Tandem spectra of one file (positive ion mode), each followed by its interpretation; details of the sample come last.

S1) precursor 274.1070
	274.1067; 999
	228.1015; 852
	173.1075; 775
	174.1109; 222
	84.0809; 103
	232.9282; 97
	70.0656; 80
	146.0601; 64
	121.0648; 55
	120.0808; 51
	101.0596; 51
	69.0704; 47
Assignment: Best ion formula, uncertain: C15H16NO4+. Elutes at 158 s.

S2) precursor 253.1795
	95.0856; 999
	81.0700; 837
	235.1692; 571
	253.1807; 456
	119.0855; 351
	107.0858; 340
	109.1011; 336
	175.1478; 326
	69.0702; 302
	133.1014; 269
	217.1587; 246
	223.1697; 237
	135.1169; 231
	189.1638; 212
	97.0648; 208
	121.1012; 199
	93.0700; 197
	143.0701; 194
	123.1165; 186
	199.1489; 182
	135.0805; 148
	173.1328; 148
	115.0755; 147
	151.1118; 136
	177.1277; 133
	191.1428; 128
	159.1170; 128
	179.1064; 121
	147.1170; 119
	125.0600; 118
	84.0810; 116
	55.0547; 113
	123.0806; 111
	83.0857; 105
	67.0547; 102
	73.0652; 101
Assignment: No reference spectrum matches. Formula: undetermined. Neutral losses: H2O to 235.1692, CH2O to 223.1697, 2 H2O to 217.1587, CH2O2 + H2O to 189.1638. Low-mass fragments fit 151.1118 C10H15O+, 147.1170 C11H15+, 135.1169 C10H15+, 135.0805 C9H11O+, 133.1014 C10H13+, 125.0600 C7H9O2+, 123.1165 C9H15+, 123.0806 C8H11O+, 121.1012 C9H13+, 119.0855 C9H11+, 115.0755 C6H11O2+, 109.1011 C8H13+, 107.0858 C8H11+, 95.0856 C7H11+, 93.0700 C7H9+, 83.0857 C6H11+, 81.0700 C6H9+, 73.0652 C4H9O+, 69.0702 C5H9+, 67.0547 C5H7+, 55.0547 C4H7+. Elutes at 155 s.

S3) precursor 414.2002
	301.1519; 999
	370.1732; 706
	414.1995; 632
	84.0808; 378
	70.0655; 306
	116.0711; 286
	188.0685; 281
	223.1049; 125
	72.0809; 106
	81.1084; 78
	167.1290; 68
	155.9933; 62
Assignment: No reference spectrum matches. Formula: undetermined. Low-mass fragments fit 116.0711 C5H10NO2+, 84.0808 C5H10N+, 72.0809 C4H10N+, 70.0655 C4H8N+. Elutes at 168 s.

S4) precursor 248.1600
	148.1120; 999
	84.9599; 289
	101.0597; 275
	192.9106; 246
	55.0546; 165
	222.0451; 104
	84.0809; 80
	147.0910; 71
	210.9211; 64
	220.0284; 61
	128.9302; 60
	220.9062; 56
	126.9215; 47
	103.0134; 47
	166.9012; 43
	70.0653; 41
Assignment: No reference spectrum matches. Formula: undetermined. Low-mass fragments fit 101.0597 C5H9O2+, 84.0809 C5H10N+, 55.0546 C4H7+. Elutes at 145 s.

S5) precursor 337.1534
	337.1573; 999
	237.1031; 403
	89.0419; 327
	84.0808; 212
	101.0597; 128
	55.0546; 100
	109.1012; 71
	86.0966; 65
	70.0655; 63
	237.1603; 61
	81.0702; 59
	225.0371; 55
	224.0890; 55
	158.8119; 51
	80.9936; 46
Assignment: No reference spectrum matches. Candidate ion formulas, none certain: C12H25N4O5S+ 0.11. Low-mass fragments fit 109.1012 C8H13+, 86.0966 C5H12N+, 84.0808 C5H10N+, 81.0702 C6H9+, 70.0655 C4H8N+, 55.0546 C4H7+. Elutes at 180 s.

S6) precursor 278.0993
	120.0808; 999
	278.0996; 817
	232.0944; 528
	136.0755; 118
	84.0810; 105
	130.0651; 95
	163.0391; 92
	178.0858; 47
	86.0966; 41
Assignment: Best ion formula, uncertain: C12H17NNaO5+. Another ion of the same compound would help confirm this. (p = 0.83). Elutes at 160 s.
Peak assignments: 84.0810 C5H10N+ | 86.0966 C5H12N+ | 120.0808 C8H10N+ | 130.0651 C9H8N+ | 136.0755 C8H10NO+ | 163.0391 C9H7O3+ | 178.0858 C10H12NO2+ | 232.0944 C11H15NNaO3+ (CH2O2 lost) | 278.0996 precursor

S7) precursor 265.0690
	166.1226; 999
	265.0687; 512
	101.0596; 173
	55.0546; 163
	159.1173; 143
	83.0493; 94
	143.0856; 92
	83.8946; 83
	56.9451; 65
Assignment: The ion is C12H10N4NaO2+. Another ion of the same compound would help confirm this. Elutes at 194 s.

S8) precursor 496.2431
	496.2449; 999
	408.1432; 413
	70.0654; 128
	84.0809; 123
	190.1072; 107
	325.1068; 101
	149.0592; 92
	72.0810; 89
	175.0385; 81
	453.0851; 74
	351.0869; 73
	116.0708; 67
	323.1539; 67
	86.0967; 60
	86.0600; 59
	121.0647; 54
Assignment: Likely formula C27H33N3O6 ([M+H]+, ion C27H34N3O6+). (p = 0.86). Elutes at 177 s.
Structure candidates for C27H33N3O6 [M+H]+, most likely first: COc1c2ccc(c1OC)Oc1cc(ccc1O)C=CC(=O)NCCCNCCCCNC(=O)C=C2, p=9% | COc1ccc2cc1Oc1cc(cc(OC)c1O)C=CC(=O)NCCCCNCCCNC(=O)C=C2, p=6% | COc1cc2ccc1Oc1cc(cc(OC)c1O)C=CC(=O)NCCCCNCCCNC(=O)C=C2 (in silico), p=4% | COc1cc2ccc1Oc1cc(cc(OC)c1O)C=CC(=O)NCCCNCCCCNC(=O)C=C2 (in silico), p=3% | none of these, p=78%
Peak assignments: 70.0654 C4H8N+ | 72.0810 C4H10N+ | 84.0809 C5H10N+ | 86.0600 C4H8NO+ | 86.0967 C5H12N+ | 116.0708 C5H10NO2+ | 121.0647 C8H9O+ | 149.0592 C9H9O2+ | 175.0385 C10H7O3+ | 190.1072 C8H16NO4+ | 325.1068 C19H17O5+ | 351.0869 C20H15O6+ | 408.1432 C23H22NO6+ (C4H12N2 lost) | 496.2449 precursor

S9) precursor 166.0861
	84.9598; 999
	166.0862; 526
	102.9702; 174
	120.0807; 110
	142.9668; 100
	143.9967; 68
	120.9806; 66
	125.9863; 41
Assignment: The ion is C9H12NO2+. Some main peaks are unassigned, so the spectrum may be mixed. Elutes at 171 s.

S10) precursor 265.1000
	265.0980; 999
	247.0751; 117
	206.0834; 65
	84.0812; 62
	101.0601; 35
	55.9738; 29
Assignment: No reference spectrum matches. Formula: undetermined. Low-mass fragments fit 101.0601 C5H9O2+, 84.0812 C5H10N+. Elutes at 190 s.

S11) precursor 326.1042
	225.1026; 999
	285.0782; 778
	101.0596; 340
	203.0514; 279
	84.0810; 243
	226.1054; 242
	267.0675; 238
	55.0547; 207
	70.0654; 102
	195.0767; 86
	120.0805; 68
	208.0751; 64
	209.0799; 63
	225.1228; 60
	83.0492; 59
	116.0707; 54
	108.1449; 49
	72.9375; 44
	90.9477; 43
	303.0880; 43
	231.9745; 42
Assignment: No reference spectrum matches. Formula: undetermined. Low-mass fragments fit 120.0805 C8H10N+, 116.0707 C5H10NO2+, 84.0810 C5H10N+, 70.0654 C4H8N+, 55.0547 C4H7+. Elutes at 162 s.

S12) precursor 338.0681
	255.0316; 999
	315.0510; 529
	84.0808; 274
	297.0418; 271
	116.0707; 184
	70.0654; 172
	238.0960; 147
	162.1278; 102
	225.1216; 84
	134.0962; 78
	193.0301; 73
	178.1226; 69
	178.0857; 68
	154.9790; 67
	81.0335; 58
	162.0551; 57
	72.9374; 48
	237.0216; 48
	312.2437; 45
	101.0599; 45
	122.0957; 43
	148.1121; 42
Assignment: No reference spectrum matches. Formula: undetermined. Low-mass fragments fit 134.0962 C9H12N+, 116.0707 C5H10NO2+, 84.0808 C5H10N+, 81.0335 C5H5O+, 70.0654 C4H8N+. Elutes at 165 s.

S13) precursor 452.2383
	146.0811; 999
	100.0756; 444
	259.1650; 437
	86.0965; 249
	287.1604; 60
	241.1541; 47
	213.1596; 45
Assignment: Likely formula C22H33N3O7 ([M+H]+, ion C22H34N3O7+). (p = 0.90). Elutes at 179 s.
Peak assignments: 86.0965 C5H12N+ | 100.0756 C5H10NO+ | 146.0811 C6H12NO3+ | 213.1596 C11H21N2O2+ | 241.1541 C12H21N2O3+ | 259.1650 C12H23N2O4+ | 287.1604 C13H23N2O5+

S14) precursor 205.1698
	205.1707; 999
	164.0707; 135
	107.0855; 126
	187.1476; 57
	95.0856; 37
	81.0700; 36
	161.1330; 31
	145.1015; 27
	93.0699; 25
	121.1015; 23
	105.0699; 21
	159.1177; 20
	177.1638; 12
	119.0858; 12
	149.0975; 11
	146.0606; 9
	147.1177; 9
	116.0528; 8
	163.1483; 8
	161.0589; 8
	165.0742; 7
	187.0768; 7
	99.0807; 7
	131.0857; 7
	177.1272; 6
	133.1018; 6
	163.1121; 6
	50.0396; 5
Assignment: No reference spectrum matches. Formula: undetermined. Low-mass fragments fit 163.1483 C12H19+, 161.1330 C12H17+, 159.1177 C12H15+, 147.1177 C11H15+, 145.1015 C11H13+, 121.1015 C9H13+, 119.0858 C9H11+, 107.0855 C8H11+, 105.0699 C8H9+, 95.0856 C7H11+, 93.0699 C7H9+, 81.0700 C6H9+. Elutes at 155 s.

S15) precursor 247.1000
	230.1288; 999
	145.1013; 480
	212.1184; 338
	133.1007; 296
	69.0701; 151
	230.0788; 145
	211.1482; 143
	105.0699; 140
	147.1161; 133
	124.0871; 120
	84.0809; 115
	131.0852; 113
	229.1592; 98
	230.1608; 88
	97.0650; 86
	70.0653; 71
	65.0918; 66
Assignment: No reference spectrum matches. Formula: undetermined. Low-mass fragments fit 145.1013 C11H13+, 133.1007 C10H13+, 131.0852 C10H11+, 105.0699 C8H9+, 97.0650 C6H9O+, 69.0701 C5H9+. Elutes at 165 s.

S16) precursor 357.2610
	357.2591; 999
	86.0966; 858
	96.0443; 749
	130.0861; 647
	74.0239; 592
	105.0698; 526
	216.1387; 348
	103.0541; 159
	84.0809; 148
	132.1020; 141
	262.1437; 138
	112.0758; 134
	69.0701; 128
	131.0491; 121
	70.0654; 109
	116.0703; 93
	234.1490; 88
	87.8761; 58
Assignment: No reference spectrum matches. Formula: undetermined. Low-mass fragments fit 132.1020 C6H14NO2+, 116.0703 C5H10NO2+, 112.0758 C6H10NO+, 105.0698 C8H9+, 103.0541 C8H7+, 86.0966 C5H12N+, 84.0809 C5H10N+, 74.0239 C2H4NO2+, 70.0654 C4H8N+, 69.0701 C5H9+. Elutes at 189 s.

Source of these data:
Sample origin: Rattus norvegicus
Acquired on: Q Exactive
Preparation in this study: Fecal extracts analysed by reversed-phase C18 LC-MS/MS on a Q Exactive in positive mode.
Sample: material: feces; treatment: prebiotic diet
Data set: ONR Primary - Rat - fecal
